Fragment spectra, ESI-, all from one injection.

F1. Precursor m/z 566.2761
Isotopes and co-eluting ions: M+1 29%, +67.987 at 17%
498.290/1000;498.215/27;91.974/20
Candidate ion formulas, none certain: C32H40NO8-, score 0.57; C29H44NO8S-, score 0.10. Top candidate: [M-H]- of C32H41NO8. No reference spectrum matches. It comes off at 1.6 min. CE 27.5.

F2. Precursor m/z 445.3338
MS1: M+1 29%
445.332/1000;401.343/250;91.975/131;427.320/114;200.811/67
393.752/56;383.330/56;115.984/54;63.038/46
Best ion formula, uncertain: C28H45O4-. It comes off at 4.3 min. CE 27.5.

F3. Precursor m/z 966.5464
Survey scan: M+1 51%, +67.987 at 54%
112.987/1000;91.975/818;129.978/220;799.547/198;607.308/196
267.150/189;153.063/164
Best ion formula, uncertain: C52H82NNaO12P-. Another ion of the same compound would help confirm this. It comes off at 7.1 min. CE 27.5.
Fragment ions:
129.978 C3NO5-

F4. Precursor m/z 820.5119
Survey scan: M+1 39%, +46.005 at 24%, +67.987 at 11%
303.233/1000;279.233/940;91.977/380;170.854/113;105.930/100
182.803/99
A weak lead: PE 38:7, C43H72NO8P, [M+CH3COO]-. Another ion of the same compound would help confirm this. It comes off at 7.4 min. CE 27.5.
Fragment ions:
279.233 C18H31O2-
303.233 C20H31O2-

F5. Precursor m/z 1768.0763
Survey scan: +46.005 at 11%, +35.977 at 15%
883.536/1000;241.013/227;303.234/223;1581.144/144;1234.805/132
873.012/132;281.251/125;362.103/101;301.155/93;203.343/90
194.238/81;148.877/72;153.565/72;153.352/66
The ion is C94H161O26P2-. Another ion of the same compound would help confirm this. Much of the strong signal is not assigned to this ion. It comes off at 8.0 min. CE 27.5.

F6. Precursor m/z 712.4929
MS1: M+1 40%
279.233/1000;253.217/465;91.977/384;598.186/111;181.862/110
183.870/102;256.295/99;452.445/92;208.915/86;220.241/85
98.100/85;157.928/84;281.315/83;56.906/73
Candidate ion formulas, none certain: C39H71NO8P-, score 0.62; C46H66NO5-, score 0.19. Top candidate: [M-H]- of C39H72NO8P. Assuming C39H71NO8P-: peaks explained: 452.445 C29H58NO2-, 279.233 C18H31O2-, 253.217 C16H29O2-. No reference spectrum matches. It comes off at 8.0 min. CE 27.5.

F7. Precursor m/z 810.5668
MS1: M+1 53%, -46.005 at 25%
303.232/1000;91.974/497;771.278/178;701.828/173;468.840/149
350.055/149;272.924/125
Best ion formula, uncertain: C45H81NO9P-. It comes off at 8.4 min. CE 27.5.

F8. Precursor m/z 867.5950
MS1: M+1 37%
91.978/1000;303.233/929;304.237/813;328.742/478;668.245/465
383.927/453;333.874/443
The ion is C48H85NO10P-. What was isolated is the M+1 isotope of that ion. It comes off at 9.1 min. CE 27.5.

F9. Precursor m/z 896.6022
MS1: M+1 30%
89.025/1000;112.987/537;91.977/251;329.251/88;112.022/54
Best ion formula, uncertain: C49H87NO11P-. Another ion of the same compound would help confirm this. It comes off at 9.6 min. CE 27.5.
Fragment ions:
89.025 C3H5O3-
112.987 C4HO4-
329.251 C22H33O2-

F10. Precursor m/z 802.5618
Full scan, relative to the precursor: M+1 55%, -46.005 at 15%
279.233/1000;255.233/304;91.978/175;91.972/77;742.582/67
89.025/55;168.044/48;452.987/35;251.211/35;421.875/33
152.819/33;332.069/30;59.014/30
Best ion formula, uncertain: C43H81NO10P-. It comes off at 10.5 min. CE 27.5.
Fragment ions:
89.025 C3H5O3-
168.044 C4H11NO4P-
255.233 C16H31O2-
279.233 C18H31O2-

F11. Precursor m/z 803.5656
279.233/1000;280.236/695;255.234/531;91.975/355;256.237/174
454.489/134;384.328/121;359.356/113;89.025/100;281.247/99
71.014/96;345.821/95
A weak lead: PC 34:2, C42H80NO8P, [M+HCOO]-. What was isolated is the M+1 isotope of that ion. It comes off at 10.5 min. CE 27.5.

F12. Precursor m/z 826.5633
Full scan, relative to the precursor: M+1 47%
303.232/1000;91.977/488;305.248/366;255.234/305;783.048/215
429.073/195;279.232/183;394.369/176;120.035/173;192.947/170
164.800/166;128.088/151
A weak lead: PC 36:4, C44H80NO8P, [M+HCOO]-. It comes off at 11.4 min. CE 27.5.
Fragment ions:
255.234 C16H31O2-
279.232 C18H31O2-
303.232 C20H31O2-
305.248 C20H33O2-
394.369 C25H48NO2-

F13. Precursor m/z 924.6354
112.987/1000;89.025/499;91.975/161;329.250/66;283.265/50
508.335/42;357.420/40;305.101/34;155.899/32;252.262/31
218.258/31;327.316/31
Best ion formula, uncertain: C51H91NO11P-. Another ion of the same compound would help confirm this. The spectrum may be mixed. It comes off at 11.7 min. CE 27.5.

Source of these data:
Organism or sample type: Mus musculus
Instrument: Thermo Q Exactive Orbitrap
This injection: material: blood plasma; treatment: dimethyl fumarate; medium: high-fat diet; chromatography: Reversed phase; Thermo Acclaim C30 (150 x 2.1mm,3um); sample source: Plasma
Data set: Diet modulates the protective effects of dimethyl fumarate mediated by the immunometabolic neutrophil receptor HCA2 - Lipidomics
